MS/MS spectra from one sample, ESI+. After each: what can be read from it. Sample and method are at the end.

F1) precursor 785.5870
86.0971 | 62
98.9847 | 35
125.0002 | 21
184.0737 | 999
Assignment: Composition C42H84NNaO8P+; not identified further. Class: Glycerophospholipids. The selected precursor is its M+1 isotope peak. Confidence 0.93. The spectrum may be mixed. It comes off at 772 s. CE 27.5.

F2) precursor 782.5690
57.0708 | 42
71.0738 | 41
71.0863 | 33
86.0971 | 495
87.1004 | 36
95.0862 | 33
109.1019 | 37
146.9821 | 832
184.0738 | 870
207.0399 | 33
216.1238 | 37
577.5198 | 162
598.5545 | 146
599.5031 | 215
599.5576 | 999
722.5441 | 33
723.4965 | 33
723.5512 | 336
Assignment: Probably PC 34:1, C42H82NO8P, as [M+Na]+. This ion alone may not settle the call. Confidence 0.87. The spectrum may be mixed. It comes off at 781 s. CE 27.5.
Peaks: 599.5031 = C37H68NaO4+ (loss of C5H14NO4P); 598.5545 = C38H73NNaO2+ (loss of C4H9O6P); 146.9821 = C2H5NaO4P+; 86.0971 = C5H12N+; 57.0708 = C4H9+

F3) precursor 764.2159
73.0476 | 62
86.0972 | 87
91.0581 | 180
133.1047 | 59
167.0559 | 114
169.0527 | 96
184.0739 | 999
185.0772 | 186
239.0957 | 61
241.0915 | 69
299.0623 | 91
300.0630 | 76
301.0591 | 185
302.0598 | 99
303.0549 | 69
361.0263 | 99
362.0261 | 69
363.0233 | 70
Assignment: Small ions: 86.0972 C5H12N+. It comes off at 788 s. CE 27.5.

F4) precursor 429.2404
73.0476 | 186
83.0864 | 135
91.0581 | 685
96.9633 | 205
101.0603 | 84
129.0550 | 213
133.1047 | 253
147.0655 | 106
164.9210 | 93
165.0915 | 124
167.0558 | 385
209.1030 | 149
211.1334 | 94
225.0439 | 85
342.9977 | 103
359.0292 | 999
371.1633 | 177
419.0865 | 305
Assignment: Ion formula probably C24H38KO4+. This scan alone may not settle the call. Some main peaks are unassigned, so the spectrum may be mixed. It comes off at 789 s. CE 27.5.

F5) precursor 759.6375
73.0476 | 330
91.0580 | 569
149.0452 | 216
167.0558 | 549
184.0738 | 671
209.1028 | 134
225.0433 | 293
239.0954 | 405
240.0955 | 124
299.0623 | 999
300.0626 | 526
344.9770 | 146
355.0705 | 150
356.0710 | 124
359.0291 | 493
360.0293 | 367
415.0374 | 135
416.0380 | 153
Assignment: Composition C43H88N2O6P+; not identified further. This scan alone may not settle the call. The spectrum may be mixed. It comes off at 790 s. CE 27.5.

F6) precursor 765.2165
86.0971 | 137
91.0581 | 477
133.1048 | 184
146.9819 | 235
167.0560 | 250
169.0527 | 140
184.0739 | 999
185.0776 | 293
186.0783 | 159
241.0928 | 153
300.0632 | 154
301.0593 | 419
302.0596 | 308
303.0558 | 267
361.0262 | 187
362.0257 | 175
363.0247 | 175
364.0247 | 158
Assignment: Small ions: 86.0971 C5H12N+. It comes off at 791 s. CE 27.5.

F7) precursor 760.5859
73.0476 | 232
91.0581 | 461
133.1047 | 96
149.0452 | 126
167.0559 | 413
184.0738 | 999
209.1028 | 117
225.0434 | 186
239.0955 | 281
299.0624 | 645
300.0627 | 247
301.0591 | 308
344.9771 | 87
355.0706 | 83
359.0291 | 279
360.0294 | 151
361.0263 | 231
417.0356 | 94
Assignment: Ion C42H83NO8P+, likely [M+H]+ of C42H82NO8P; structure open. The spectrum may be mixed. It comes off at 793 s. CE 27.5.

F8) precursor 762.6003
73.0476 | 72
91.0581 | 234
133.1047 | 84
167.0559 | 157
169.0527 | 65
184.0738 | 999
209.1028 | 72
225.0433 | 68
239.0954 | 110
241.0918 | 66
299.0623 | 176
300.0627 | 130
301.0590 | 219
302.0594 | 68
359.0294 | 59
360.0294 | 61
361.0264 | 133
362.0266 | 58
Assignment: Probably PC 34:0, C42H84NO8P, as [M+H]+. The spectrum may be mixed. It comes off at 793 s. CE 27.5.

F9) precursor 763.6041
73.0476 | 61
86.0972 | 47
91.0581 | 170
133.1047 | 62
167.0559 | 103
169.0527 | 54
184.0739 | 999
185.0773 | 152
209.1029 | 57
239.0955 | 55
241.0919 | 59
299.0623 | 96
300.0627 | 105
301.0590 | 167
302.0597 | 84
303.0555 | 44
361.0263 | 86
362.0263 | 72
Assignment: Probably PC 34:0, C42H84NO8P, as [M+H]+. The selected precursor is its M+1 isotope peak. Confidence 0.85. The spectrum may be mixed. It comes off at 794 s. CE 27.5.

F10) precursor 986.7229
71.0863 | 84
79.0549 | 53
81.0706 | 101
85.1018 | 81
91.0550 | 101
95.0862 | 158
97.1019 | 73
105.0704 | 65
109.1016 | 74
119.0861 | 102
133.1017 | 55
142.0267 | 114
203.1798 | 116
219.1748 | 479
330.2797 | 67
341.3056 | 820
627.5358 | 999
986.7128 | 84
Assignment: Small ions: 133.1017 C10H13+, 119.0861 C9H11+, 109.1016 C8H13+, 105.0704 C8H9+, 97.1019 C7H13+, 95.0862 C7H11+, 91.0550 C7H7+, 85.1018 C6H13+, 81.0706 C6H9+, 79.0549 C6H7+. It comes off at 805 s. CE 27.5.

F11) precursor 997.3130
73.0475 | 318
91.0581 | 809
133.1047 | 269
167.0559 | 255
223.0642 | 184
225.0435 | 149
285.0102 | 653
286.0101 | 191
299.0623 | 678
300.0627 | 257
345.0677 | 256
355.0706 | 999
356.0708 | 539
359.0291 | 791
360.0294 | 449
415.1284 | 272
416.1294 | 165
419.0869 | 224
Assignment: Reads as siloxane background ion. Confidence 0.95. It comes off at 831 s. CE 27.5.

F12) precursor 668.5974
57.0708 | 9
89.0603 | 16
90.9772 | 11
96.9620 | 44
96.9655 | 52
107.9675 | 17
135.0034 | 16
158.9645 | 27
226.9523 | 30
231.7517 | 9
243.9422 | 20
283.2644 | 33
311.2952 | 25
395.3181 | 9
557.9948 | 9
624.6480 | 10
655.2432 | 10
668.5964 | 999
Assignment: Composition C42H79NNaO3+; not identified further. This ion alone may not settle the call. It comes off at 843 s. CE 27.5.

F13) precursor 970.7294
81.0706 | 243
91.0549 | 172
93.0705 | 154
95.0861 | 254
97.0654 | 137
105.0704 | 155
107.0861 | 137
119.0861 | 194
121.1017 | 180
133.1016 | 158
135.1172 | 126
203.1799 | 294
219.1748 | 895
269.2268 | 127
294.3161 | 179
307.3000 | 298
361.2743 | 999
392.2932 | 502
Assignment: Small ions: 135.1172 C10H15+, 133.1016 C10H13+, 121.1017 C9H13+, 119.0861 C9H11+, 107.0861 C8H11+, 105.0704 C8H9+, 97.0654 C6H9O+, 95.0861 C7H11+, 93.0705 C7H9+, 91.0549 C7H7+, 81.0706 C6H9+. Possible markers: 91.0549 (benzyl or tropylium). It comes off at 843 s. CE 27.5.

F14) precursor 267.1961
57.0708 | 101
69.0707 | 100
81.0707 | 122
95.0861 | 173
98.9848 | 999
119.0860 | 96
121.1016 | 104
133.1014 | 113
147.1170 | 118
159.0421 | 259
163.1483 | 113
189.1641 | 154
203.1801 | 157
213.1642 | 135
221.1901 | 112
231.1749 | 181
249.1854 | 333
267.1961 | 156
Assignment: Composition C16H27O3+; not identified further. Confidence 0.96. It comes off at 854 s. CE 27.5.
Peaks: 267.1961 = C16H27O3+ precursor; 249.1854 = C16H25O2+ (loss of H2O); 231.1749 = C16H23O+ (loss of 2 H2O); 221.1901 = C15H25O+ (loss of CH2O2); 213.1642 = C16H21+ (loss of 3 H2O); 203.1801 = C15H23+ (loss of CH2O2 + H2O); 189.1641 = C14H21+ (loss of C2H6O3); 163.1483 = C12H19+ (loss of C4H8O3); 147.1170 = C11H15+ (loss of C5H12O3); 133.1014 = C10H13+ (loss of C6H14O3); 121.1016 = C9H13+ (loss of C7H14O3); 119.0860 = C9H11+ (loss of C7H16O3); 95.0861 = C7H11+ (loss of C9H16O3); 81.0707 = C6H9+ (loss of C10H18O3); 69.0707 = C5H9+ (loss of C11H18O3); 57.0708 = C4H9+

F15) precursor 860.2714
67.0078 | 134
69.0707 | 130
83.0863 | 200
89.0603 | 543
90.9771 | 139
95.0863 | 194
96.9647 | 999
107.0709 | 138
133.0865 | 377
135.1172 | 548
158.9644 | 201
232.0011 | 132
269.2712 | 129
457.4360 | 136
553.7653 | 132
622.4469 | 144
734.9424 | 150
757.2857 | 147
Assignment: Small ions: 135.1172 C10H15+, 133.0865 C6H13O3+, 107.0709 C4H11O3+, 95.0863 C7H11+, 89.0603 C4H9O2+, 83.0863 C6H11+. Possible markers: 133.0865 (polyethylene glycol unit), 89.0603 (polyethylene glycol unit). It comes off at 857 s. CE 27.5.

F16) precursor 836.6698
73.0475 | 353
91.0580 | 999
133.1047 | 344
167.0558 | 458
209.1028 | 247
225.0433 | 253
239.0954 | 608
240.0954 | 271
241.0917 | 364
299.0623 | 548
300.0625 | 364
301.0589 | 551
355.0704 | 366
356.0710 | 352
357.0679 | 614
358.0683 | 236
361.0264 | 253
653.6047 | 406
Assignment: Ion formula probably C47H93N2NaO6P+. The selected precursor is its M+1 isotope peak. The spectrum may be mixed. It comes off at 858 s. CE 27.5.

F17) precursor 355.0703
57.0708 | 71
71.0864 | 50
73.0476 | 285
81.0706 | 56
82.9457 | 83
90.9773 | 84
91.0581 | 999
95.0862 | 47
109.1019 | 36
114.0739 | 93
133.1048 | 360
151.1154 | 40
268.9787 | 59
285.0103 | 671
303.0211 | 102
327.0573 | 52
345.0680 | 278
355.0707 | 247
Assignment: Reads as siloxane background ion. Confidence 0.95. It comes off at 859 s. CE 27.5.

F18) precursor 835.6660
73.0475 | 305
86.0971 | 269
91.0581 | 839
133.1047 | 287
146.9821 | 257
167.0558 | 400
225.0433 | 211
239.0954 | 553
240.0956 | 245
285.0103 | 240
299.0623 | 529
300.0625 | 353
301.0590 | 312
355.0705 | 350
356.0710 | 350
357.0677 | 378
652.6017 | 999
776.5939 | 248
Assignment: Ion formula probably C47H93N2NaO6P+. This scan alone may not settle the call. The spectrum may be mixed. It comes off at 863 s. CE 27.5.

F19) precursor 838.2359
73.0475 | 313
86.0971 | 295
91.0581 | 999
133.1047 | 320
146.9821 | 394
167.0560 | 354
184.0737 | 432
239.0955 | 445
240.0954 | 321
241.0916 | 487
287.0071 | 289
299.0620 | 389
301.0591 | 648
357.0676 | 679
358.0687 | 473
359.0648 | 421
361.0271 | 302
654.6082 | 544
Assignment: Small ions: 86.0971 C5H12N+. It comes off at 863 s. CE 27.5.

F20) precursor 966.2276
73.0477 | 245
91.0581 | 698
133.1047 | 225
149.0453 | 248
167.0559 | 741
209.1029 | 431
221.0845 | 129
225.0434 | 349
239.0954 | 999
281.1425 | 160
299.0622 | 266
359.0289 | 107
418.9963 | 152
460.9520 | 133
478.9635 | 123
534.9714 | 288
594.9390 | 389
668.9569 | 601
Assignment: Reads as siloxane background ion. Confidence 0.95. It comes off at 864 s. CE 27.5.

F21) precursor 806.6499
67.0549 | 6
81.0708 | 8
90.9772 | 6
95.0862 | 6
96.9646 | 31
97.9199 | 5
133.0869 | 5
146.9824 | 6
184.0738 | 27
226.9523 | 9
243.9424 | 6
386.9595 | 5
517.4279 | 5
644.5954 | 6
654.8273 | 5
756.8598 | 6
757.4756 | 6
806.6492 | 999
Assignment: Small ions: 95.0862 C7H11+, 67.0549 C5H7+. It comes off at 879 s. CE 27.5.

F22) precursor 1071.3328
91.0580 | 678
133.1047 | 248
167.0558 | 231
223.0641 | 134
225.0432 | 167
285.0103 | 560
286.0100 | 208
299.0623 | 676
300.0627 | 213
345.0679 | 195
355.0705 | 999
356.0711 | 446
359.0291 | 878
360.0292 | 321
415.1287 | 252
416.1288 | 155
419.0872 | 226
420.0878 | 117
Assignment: Reads as siloxane background ion. Confidence 0.95. It comes off at 888 s. CE 27.5.

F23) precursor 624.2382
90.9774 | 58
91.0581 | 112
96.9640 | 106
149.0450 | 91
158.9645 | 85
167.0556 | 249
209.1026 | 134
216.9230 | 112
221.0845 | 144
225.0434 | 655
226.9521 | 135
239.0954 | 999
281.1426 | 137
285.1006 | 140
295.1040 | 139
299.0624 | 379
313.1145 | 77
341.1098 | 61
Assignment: Reads as siloxane background ion. Confidence 0.95. It comes off at 895 s. CE 27.5.

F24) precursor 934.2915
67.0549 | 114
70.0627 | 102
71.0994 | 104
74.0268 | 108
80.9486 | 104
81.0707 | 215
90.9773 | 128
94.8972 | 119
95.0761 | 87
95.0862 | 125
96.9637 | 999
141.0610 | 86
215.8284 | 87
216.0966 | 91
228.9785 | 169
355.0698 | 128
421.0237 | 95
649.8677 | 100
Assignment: Small ions: 95.0862 C7H11+, 67.0549 C5H7+. It comes off at 916 s. CE 27.5.

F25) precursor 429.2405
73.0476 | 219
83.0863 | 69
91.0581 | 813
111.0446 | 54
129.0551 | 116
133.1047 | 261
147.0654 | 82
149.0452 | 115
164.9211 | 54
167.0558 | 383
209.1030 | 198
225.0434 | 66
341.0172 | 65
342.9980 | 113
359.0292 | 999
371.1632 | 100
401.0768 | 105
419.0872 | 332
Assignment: Reads as magnesium adduct ion (MgC14H37N4O9+). This scan alone may not settle the call. Confidence 0.74. It comes off at 918 s. CE 27.5.

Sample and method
Organism or sample type: Homo sapiens
Acquired on: Thermo Q Exactive Orbitrap
Preparation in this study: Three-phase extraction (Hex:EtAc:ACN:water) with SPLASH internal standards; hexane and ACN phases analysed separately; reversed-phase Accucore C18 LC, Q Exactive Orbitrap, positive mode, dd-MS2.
Sample metadata: extract: acetonitrile phase (polar lipids); clinical group: healthy; material: adipose tissue; extraction phase: ACN; chromatography: Reversed phase; Thermo Accucore C18 (150 x 2.1mm,2.6um)
Project: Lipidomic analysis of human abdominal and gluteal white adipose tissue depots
